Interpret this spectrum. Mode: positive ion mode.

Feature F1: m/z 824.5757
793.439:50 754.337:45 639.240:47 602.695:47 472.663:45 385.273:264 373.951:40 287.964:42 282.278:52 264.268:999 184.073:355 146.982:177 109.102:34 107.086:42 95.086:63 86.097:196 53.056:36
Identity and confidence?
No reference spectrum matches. No formula scored well. tR 9.1 min.

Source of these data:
Mass spectrometer: Q Exactive
Study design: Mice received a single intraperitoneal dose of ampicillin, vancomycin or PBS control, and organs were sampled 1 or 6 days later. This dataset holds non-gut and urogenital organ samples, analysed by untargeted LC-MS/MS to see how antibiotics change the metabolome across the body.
Run type: blank
Data set: ABX 3D Mouse Plates 22-28
